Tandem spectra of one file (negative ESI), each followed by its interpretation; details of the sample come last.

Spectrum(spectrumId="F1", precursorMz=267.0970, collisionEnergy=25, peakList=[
    (267.0966,100,"C10H14F3N2O3- (precursor)"),
    (250.0699,63,"C10H11F3NO3- (loss of NH3)"),
    (249.0859,51,"C10H12F3N2O2- (loss of H2O)"),
    (206.0799,20,"C9H11F3NO- (loss of CH3NO2)"),
    (72.0090,12,"C2H2NO2- (loss of C8H12F3NO)"),
    (130.0872,11,"C6H12NO2- (loss of C4H2F3NO)"),
    (223.1071,9,"C9H14F3N2O- (loss of CO2)"),
    (172.0979,5,"C8H14NO3- (loss of C2F3N)"),
    (221.0909,5,"C9H12F3N2O- (loss of CH2O2)"),
    (231.0753,4,"C10H10F3N2O- (loss of 2 H2O)")
])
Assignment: Ion formula probably C10H14F3N2O3-.

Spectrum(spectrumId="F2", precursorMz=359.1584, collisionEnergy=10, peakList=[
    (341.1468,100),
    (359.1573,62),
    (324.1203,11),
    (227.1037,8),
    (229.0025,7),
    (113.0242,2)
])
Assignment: Neutral losses: H2O to 341.1468, H2O + NH3 to 324.1203. Candidate ion formulas, none certain: C14H23N4O7-, score 0.50; C12H28N2O8P-, score 0.13. Top candidate: [M-H]- of C14H24N4O7. Under C14H23N4O7-: assigned ions: 341.1468 C14H21N4O6-, 324.1203 C14H18N3O6-, 227.1037 C10H15N2O4-. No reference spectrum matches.

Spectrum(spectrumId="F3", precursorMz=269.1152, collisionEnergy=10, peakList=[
    (269.1142,100,"C12H17N2O5- (precursor)"),
    (207.1136,16,"C11H15N2O2- (loss of CH2O3)"),
    (251.1036,13,"C12H15N2O4- (loss of H2O)"),
    (225.1243,5,"C11H17N2O3- (loss of CO2)"),
    (250.8422,3),
    (96.9594,2),
    (208.1167,2),
    (239.1032,1,"C11H15N2O4- (loss of CH2O)"),
    (252.1068,1),
    (180.9119,1)
])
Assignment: Ion C12H17N2O5-, likely [M-H]- of C12H18N2O5; structure open.

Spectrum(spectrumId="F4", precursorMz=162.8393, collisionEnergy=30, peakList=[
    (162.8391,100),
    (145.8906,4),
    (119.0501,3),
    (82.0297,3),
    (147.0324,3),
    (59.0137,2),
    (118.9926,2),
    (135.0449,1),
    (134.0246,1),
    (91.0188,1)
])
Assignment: No confident formula. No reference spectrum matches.

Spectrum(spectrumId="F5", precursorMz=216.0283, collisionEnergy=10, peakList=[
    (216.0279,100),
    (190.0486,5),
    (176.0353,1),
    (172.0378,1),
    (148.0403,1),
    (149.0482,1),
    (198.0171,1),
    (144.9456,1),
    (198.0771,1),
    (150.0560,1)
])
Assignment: Neutral losses: H2O to 198.0171, CO2 to 172.0378. No confident formula. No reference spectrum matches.

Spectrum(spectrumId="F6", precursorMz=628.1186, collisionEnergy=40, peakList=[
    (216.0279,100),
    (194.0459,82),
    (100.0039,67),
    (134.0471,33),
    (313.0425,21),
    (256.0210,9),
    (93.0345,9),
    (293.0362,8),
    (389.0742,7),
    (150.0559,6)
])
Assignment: Low-mass fragments fit 100.0039 C3H2NO3-. Candidate ion formulas, none certain: C25H26NO18-, score 0.14. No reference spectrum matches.

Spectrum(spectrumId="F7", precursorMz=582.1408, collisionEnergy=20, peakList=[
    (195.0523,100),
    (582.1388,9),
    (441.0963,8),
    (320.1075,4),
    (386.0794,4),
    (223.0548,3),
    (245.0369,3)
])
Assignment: Candidate ion formulas, none certain: C32H24NO10-, score 0.19. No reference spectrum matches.

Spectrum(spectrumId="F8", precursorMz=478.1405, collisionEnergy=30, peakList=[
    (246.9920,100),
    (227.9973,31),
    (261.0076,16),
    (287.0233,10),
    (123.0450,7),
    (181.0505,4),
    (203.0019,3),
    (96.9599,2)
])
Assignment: Candidate ion formulas, none certain: C19H28NO11S-, score 0.65. Under C19H28NO11S-: main product ions: 287.0233 C11H11O7S-, 261.0076 C9H9O7S-, 246.9920 C8H7O7S-, 227.9973 C8H6NO5S-, 181.0505 C9H9O4-, 123.0450 C7H7O2-. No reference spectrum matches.

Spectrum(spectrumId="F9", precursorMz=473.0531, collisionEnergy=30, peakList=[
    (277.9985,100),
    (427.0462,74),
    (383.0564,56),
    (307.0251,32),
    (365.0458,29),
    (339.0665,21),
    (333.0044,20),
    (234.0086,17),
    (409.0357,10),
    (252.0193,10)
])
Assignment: Neutral losses: CH2O2 to 427.0462, CH2O2 + H2O to 409.0357. Candidate ion formulas, none certain: C13H17N2O17-, score 0.50; C17H17N2O12S-, score 0.15. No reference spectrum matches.

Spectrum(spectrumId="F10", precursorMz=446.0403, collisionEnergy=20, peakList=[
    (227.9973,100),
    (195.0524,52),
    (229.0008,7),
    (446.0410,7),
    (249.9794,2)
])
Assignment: Candidate ion formulas, none certain: C16H16NO12S-, score 0.26. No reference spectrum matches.

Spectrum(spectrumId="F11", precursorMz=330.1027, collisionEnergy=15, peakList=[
    (330.1019,100,"C14H20NO6S- (precursor)"),
    (195.0523,1,"C9H9NO4-•"),
    (284.9484,1),
    (113.0241,1,"C5H5O3-")
])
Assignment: Ion formula probably C14H20NO6S-. A better scan would help confirm this.

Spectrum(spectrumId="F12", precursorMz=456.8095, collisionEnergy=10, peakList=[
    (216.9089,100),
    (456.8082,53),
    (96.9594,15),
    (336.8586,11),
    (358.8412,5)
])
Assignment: Likely inorganic or metal-containing ion.

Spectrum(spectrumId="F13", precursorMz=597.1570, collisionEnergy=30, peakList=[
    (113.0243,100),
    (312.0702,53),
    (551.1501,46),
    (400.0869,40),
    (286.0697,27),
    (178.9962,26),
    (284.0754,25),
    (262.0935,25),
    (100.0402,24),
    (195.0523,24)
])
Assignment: Neutral losses: CH2O2 to 551.1501. Low-mass fragments fit 113.0243 C5H5O3-, 100.0402 C4H6NO2-. Commonly read as 113.0243 (hexuronic acid or hexose fragment), though other structures fit. No confident formula. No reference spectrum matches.

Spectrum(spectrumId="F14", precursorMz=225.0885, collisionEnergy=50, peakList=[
    (82.0292,100,"C4H4NO- (loss of C6H9NO3)"),
    (96.9595,13),
    (152.9171,10),
    (114.0554,7,"C5H8NO2- (loss of C5H5NO2)"),
    (126.9044,6),
    (112.0397,6,"C5H6NO2- (loss of C5H7NO2)"),
    (103.9196,6),
    (79.9568,6),
    (52.0186,5,"C3H2N- (loss of C7H11NO4)"),
    (59.0131,5,"C2H3O2- (loss of C8H10N2O2)")
])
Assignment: Ion C10H13N2O4-, likely [M-H]- of C10H14N2O4; structure open.
Possible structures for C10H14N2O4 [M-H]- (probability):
- 0.17 PyroGlu-Pro, O=C1CCC(C(=O)N2CCCC2C(=O)O)N1
- 0.83 not listed

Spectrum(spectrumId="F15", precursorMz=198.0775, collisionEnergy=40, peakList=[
    (84.0453,100,"C4H6NO- (loss of C5H6O3)"),
    (114.9515,42),
    (69.0344,16,"C4H5O- (loss of C5H7NO3)"),
    (142.9464,15),
    (113.9553,12),
    (98.9566,10),
    (96.0454,6,"C5H6NO- (loss of C4H6O3)"),
    (72.0454,5,"C3H6NO- (loss of C6H6O3)"),
    (162.8390,5),
    (141.9502,4)
])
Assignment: Ion C9H12NO4-, likely [M-H]- of C9H13NO4; structure open.

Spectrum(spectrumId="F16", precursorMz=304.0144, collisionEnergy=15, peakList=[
    (224.0566,100,"C10H10NO5- (loss of SO3)"),
    (304.0135,79,"C10H10NO8S- (precursor)"),
    (100.0039,6,"C3H2NO3-"),
    (174.9561,2)
])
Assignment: Ion C10H10NO8S-, likely [M-H]- of C10H11NO8S; structure open. Likely class: Carboxylic acids and derivatives. A better scan would help confirm this.
Possible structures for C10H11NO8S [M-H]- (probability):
- 0.18 COc1cc(C(=O)NCC(=O)O)ccc1OS(=O)(=O)O (in silico)
- 0.82 not listed

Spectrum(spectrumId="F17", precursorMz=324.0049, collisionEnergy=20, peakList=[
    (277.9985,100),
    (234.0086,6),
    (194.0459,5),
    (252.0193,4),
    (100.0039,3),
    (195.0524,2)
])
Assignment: Neutral losses: CH2O2 to 277.9985. Candidate ion formulas, none certain: C11H12Cl2NO6-, score 0.17. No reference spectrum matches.

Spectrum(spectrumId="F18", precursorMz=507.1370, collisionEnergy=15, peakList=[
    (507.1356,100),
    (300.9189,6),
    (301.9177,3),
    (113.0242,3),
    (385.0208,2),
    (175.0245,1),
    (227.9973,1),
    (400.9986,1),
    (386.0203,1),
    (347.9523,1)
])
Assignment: Ion formula probably C20H27O15-.

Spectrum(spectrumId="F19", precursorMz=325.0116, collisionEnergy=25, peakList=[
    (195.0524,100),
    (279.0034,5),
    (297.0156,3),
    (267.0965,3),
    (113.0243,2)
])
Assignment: Candidate ion formulas, none certain: C7H11N4O7P2-, score 0.13. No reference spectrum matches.

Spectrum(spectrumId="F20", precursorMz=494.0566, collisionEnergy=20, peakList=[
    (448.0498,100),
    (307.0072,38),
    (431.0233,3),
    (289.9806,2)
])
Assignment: Neutral losses: CH2O2 to 448.0498. Candidate ion formulas, none certain: C15H16N3O16-, score 0.09. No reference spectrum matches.

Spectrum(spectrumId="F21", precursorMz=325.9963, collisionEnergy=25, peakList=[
    (325.9954,100,"C10H9NNaO8S- (precursor)"),
    (246.0386,66,"C10H9NNaO5- (loss of SO3)"),
    (233.0127,43,"C8H9O6S- (loss of C2NNaO2)"),
    (258.0080,26,"C9H8NO6S- (loss of CHNaO2)"),
    (178.0509,24,"C9H8NO3- (loss of CHNaO5S)"),
    (196.0564,19),
    (282.0057,14,"C9H9NNaO6S- (loss of CO2)"),
    (224.9841,13,"C7H6NaO5S- (loss of C3H3NO3)"),
    (206.0434,11,"C8H9NNaO4- (loss of C2O4S)"),
    (195.0523,11,"C9H9NO4-•")
])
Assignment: Ion formula probably C10H9NNaO8S-. Likely class: Carboxylic acids and derivatives. Another ion of the same compound would help confirm this.

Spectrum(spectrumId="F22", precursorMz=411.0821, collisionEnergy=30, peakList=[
    (100.0035,100,"C3H2NO3-"),
    (194.0456,93,"C9H8NO4-"),
    (216.0276,15,"C9H7NNaO4- (loss of C9H9NO4)"),
    (93.0341,13,"C6H5O-"),
    (134.0472,9),
    (150.0556,7,"C8H8NO2-"),
    (195.0492,3),
    (128.0348,2)
])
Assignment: Ion formula probably C18H16N2NaO8-. Another ion of the same compound would help confirm this.

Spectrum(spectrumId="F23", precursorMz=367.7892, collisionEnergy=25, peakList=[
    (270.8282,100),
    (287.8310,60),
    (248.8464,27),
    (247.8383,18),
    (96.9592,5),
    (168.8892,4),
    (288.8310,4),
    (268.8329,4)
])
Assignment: Likely inorganic or metal-containing ion.

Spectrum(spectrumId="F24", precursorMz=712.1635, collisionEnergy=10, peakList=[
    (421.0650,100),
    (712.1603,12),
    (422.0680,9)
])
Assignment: Tentatively N-acetylneuraminlactose sulfate, CC(=O)NC1C(O)CC(OC2C(O)C(COS(=O)(=O)O)OC(OC3C(CO)OC(O)C(O)C3O)C2O)(C(=O)O)OC1C(O)C(O)CO or a related isomer (C23H39NO22S, [M-H]-).
Possible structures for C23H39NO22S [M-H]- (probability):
- 0.15 N-acetylneuraminlactose sulfate, CC(=O)NC1C(O)CC(OC2C(O)C(COS(=O)(=O)O)OC(OC3C(CO)OC(O)C(O)C3O)C2O)(C(=O)O)OC1C(O)C(O)CO
- 0.06 CC(=O)NC1C(O)CC(OC2C(O)C(COS(=O)(=O)O)OC(OCC3OC(O)C(O)C(O)C3O)C2O)(C(=O)O)OC1C(O)C(O)CO
- 0.03 CC(=O)NC1C(O)CC(OC2C(O)C(CO)OC(OC3C(COS(=O)(=O)O)OC(O)C(O)C3O)C2O)(C(=O)O)OC1C(O)C(O)CO (in silico)
- 0.76 not listed

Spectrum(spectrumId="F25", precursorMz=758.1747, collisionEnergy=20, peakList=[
    (227.9973,100,"C8H6NO5S-")
])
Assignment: Ion C24H40NO24S-, likely [M+HCOO]- of C23H39NO22S; structure open. Another ion of the same compound would help confirm this.

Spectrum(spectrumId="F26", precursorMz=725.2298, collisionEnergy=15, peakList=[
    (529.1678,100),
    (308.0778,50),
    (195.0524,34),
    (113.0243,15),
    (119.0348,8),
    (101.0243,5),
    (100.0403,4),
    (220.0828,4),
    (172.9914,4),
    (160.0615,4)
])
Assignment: Low-mass fragments fit 113.0243 C5H5O3-, 101.0243 C4H5O3-. Commonly read as 113.0243 (hexuronic acid or hexose fragment), though other structures fit. No confident formula. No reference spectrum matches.

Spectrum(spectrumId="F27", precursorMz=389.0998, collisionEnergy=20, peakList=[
    (194.0453,100,"C9H8NO4- (loss of C9H9NO4)"),
    (100.0033,31,"C3H2NO3-"),
    (195.0490,6),
    (96.9592,5),
    (93.0339,4)
])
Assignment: Ion formula probably C18H17N2O8-.

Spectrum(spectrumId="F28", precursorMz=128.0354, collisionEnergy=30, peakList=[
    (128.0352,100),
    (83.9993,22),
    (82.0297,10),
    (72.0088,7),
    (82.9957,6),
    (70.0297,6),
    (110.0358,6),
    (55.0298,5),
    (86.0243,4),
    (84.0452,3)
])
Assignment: Composition C5H6NO3-; not identified further.

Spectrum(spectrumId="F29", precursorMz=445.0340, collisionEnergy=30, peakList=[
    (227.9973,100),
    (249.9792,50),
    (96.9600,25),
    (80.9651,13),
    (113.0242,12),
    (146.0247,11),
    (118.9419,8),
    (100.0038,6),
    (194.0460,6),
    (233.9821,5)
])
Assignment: Low-mass fragments fit 113.0242 C5H5O3-, 100.0038 C3H2NO3-. No confident formula. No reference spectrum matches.

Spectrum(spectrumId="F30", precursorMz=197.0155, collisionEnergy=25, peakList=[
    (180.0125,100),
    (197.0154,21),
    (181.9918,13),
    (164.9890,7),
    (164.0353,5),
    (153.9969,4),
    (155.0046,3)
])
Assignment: Candidate ion formulas, none certain: C6H5N4O2S-, score 0.11. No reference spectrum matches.

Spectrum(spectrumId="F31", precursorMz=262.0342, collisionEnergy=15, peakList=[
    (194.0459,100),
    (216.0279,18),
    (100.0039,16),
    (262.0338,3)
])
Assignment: Neutral losses: CH2O2 to 216.0279. Low-mass fragments fit 100.0039 C3H2NO3-. Candidate ion formulas, none certain: C12H8NO6-, score 0.34. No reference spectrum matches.

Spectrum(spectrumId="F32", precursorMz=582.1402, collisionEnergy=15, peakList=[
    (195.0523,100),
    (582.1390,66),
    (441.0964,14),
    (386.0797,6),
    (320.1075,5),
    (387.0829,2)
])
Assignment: Candidate ion formulas, none certain: C25H29NO13P-, score 0.26. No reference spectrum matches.

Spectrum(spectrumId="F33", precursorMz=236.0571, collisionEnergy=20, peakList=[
    (192.0666,100,"C10H10NO3- (loss of CO2)"),
    (236.0566,41,"C11H10NO5- (precursor)")
])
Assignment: Ion C11H10NO5-, likely [M-H]- of C11H11NO5; structure open. A better scan would help confirm this.

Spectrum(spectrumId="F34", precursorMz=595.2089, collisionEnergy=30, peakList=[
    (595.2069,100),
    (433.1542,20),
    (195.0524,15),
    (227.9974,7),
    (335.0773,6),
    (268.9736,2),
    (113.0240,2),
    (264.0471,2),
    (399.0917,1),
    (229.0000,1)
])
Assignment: Neutral losses: C6H10O5 to 433.1542. Low-mass fragments fit 113.0240 C5H5O3-. No confident formula. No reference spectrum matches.

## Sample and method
Study organism: Homo sapiens
Title: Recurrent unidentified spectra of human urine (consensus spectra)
